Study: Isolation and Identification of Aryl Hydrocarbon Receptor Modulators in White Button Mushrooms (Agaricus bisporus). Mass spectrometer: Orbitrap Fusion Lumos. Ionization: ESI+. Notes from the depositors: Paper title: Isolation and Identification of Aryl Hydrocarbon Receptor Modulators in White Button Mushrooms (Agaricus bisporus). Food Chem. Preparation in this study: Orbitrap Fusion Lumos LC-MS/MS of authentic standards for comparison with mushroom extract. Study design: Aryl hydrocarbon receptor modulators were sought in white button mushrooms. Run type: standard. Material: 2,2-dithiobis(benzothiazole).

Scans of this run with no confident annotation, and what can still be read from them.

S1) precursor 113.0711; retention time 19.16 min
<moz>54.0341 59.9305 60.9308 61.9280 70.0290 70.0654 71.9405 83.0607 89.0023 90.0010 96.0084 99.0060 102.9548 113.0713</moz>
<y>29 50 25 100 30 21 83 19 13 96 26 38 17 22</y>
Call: Tentative composition C5H9N2O+. The call may need more than this one scan. Some main peaks are unassigned, so the spectrum may be mixed.

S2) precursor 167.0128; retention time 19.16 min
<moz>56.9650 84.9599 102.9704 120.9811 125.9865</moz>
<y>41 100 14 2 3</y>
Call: Probably not a sample metabolite as such: calcium adduct ion, CaC5H7N2O2+. (p = 0.75)

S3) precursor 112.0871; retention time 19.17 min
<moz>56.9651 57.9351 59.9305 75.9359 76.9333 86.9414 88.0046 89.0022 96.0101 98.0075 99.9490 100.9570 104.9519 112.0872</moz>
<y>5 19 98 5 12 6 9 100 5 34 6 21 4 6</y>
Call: Tentative composition C5H10N3+. Some main peaks are unassigned, so the spectrum may be mixed.

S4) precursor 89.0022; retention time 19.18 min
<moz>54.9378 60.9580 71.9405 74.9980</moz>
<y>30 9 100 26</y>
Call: Reads as inorganic or metal-containing ion. (p = 0.65)

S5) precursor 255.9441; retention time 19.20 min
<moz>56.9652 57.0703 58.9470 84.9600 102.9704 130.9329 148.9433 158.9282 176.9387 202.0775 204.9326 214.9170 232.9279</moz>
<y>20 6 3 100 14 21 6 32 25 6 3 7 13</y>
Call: Reads as inorganic or metal-containing ion. (p = 0.80)

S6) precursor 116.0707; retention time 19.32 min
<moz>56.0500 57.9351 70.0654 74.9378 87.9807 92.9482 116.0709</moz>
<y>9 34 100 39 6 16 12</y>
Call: Likely Proline, O=C(O)C1CCCN1 (C5H9NO2, [M+H]+). Class: Carboxylic acids and derivatives. (p = 0.90).
Candidates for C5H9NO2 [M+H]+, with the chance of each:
- Proline, O=C(O)C1CCCN1: 90%
- something else: 10%
Peak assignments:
- 56.0500 = C3H6N+ loss of C2H4O2
- 70.0654 = C4H8N+ pyrrolinium (proline/pyrrolidine immonium)
- 116.0709 = precursor

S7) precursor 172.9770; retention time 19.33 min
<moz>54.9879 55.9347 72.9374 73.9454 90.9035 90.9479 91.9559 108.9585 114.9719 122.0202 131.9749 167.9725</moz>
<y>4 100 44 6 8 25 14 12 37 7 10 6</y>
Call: Reads as inorganic or metal-containing ion. (p = 0.80)

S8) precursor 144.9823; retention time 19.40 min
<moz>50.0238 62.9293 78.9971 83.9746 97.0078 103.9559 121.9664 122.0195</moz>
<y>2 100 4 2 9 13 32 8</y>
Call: Reads as inorganic or metal-containing ion. (p = 0.80)

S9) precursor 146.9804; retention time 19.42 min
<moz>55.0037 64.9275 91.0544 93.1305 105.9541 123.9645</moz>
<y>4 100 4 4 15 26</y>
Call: Reads as inorganic or metal-containing ion. (p = 0.80)

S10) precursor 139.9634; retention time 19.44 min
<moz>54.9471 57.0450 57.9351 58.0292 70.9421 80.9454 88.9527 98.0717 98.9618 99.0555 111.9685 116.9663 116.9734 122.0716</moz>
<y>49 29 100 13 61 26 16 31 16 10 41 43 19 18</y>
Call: Reads as inorganic or metal-containing ion. (p = 0.80)

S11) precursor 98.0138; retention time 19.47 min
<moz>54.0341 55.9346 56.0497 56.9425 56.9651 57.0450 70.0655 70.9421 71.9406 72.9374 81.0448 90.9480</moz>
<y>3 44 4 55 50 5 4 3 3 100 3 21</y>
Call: Reads as inorganic or metal-containing ion. (p = 0.80)

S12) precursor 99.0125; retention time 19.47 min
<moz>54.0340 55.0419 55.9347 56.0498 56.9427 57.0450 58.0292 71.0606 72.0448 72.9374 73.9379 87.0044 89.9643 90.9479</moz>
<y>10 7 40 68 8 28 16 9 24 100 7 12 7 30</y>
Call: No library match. Formula: undetermined. Fragments with one fitting formula: 54.0340 C3H4N+.

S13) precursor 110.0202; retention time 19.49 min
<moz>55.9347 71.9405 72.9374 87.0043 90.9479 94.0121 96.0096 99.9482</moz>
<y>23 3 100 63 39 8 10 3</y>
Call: Reads as inorganic or metal-containing ion. (p = 0.80)

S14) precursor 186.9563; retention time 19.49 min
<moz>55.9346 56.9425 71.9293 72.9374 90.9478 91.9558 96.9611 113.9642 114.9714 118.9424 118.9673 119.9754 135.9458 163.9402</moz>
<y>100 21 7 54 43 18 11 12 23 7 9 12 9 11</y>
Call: Reads as inorganic or metal-containing ion. (p = 0.80)

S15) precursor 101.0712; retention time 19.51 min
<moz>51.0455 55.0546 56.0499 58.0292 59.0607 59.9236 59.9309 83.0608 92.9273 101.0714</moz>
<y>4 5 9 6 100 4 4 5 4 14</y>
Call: Likely formula C4H8N2O ([M+H]+, ion C4H9N2O+). Class: Carboxylic acids and derivatives. (p = 0.78).
Candidates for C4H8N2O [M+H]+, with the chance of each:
- N-(1-aminoethylidene)acetamide, CC(=O)N=C(C)N: 19%
- N-(methyliminomethyl)acetamide, CN=CNC(C)=O: 5%
- something else: 76%
Peak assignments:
- 56.0499 = C3H6N+ loss of CH3NO
- 58.0292 = C2H4NO+ loss of C2H5N
- 59.0607 = C2H7N2+ loss of C2H2O
- 83.0608 = C4H7N2+ loss of H2O
- 101.0714 = precursor
